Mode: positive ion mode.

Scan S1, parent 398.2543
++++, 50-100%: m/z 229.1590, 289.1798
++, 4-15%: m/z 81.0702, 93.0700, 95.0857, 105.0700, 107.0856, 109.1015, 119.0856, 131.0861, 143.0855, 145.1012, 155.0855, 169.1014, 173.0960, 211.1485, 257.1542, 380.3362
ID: By mass alone: 169.1014 C13H13+, 155.0855 C12H11+, 145.1012 C11H13+, 143.0855 C11H11+, 131.0861 C10H11+, 119.0856 C9H11+, 109.1015 C8H13+, 107.0856 C8H11+, 105.0700 C8H9+, 95.0857 C7H11+, 93.0700 C7H9+, 81.0702 C6H9+. Retention time: 9.7 min.

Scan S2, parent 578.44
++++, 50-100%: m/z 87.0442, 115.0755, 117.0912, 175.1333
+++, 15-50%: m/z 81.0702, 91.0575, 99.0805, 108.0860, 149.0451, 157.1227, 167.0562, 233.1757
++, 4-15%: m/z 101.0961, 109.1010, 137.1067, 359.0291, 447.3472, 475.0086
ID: By mass alone: 167.0562 C6H7N4O2+, 157.1227 C9H17O2+, 149.0451 C5H9O5+, 117.0912 C6H13O2+, 115.0755 C6H11O2+, 109.1010 C8H13+, 101.0961 C6H13O+, 99.0805 C6H11O+, 87.0442 C4H7O2+, 81.0702 C6H9+. Retention time: 11.3 min.

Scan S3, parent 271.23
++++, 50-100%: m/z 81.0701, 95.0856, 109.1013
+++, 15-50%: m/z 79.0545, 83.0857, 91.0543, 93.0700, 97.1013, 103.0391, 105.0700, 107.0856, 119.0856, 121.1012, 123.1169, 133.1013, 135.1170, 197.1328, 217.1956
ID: Unassigned. Retention time: 9.2 min.

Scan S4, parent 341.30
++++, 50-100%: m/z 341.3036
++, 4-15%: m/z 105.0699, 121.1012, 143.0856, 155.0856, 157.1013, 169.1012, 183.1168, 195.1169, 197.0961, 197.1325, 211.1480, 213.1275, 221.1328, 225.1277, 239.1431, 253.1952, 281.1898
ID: By mass alone: 121.1012 C9H13+, 105.0699 C8H9+. Retention time: 10.3 min.

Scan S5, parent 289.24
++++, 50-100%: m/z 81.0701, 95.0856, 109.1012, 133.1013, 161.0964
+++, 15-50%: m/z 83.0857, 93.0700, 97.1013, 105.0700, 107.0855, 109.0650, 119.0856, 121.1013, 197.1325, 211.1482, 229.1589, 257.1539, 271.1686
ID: By mass alone: 97.1013 C7H13+, 83.0857 C6H11+, 81.0701 C6H9+. Retention time: 9.2 min.

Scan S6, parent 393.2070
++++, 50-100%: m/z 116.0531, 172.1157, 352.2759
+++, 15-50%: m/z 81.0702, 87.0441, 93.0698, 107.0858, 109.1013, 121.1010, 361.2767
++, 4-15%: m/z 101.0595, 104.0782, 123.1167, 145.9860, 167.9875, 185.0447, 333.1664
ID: By mass alone: 123.1167 C9H15+, 121.1010 C9H13+, 109.1013 C8H13+, 107.0858 C8H11+, 101.0595 C5H9O2+, 93.0698 C7H9+, 87.0441 C4H7O2+, 81.0702 C6H9+. Retention time: 11.4 min.

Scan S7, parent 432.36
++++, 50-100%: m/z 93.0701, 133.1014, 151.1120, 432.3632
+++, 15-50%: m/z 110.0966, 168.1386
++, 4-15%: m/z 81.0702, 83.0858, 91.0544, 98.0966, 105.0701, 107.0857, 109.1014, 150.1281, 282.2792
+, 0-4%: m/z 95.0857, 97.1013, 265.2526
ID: By mass alone: 168.1386 C10H18NO+, 151.1120 C10H15O+, 150.1281 C10H16N+, 133.1014 C10H13+, 110.0966 C7H12N+, 105.0701 C8H9+, 93.0701 C7H9+, 91.0544 C7H7+, 81.0702 C6H9+. Retention time: 11.7 min.

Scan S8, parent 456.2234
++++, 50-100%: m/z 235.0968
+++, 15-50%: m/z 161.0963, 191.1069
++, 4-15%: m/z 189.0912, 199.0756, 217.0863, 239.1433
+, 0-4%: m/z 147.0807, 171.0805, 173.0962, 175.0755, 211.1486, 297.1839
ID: Unassigned. Retention time: 9.4 min.

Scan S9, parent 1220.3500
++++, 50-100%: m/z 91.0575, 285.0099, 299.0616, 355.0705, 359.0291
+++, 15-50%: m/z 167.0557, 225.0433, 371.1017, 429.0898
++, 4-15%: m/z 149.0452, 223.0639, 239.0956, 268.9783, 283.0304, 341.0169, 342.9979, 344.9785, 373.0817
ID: Reads as siloxane background ion. Retention time: 13.0 min.

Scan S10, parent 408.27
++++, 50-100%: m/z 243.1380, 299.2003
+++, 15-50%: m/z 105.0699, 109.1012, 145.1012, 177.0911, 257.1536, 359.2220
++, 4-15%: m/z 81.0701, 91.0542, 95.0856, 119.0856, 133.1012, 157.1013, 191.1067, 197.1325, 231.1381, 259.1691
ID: By mass alone: 157.1013 C12H13+, 145.1012 C11H13+, 133.1012 C10H13+, 119.0856 C9H11+, 109.1012 C8H13+, 105.0699 C8H9+, 95.0856 C7H11+, 91.0542 C7H7+, 81.0701 C6H9+. Retention time: 10.4 min.

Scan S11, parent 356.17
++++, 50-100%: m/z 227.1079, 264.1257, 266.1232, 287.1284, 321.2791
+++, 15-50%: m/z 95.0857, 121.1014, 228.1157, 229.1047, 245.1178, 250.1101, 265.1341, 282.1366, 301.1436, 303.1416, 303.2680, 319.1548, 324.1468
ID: By mass alone: 121.1014 C9H13+, 95.0857 C7H11+. Retention time: 11.0 min.

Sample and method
Source given for the study: environmental samples
Instrument: Q Exactive
Study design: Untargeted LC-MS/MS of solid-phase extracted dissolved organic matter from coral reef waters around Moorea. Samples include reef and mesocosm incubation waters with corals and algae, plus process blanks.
Setting: coral reef, Moorea
Material: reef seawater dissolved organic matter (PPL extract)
Extract: solid-phase extraction (PPL)
Data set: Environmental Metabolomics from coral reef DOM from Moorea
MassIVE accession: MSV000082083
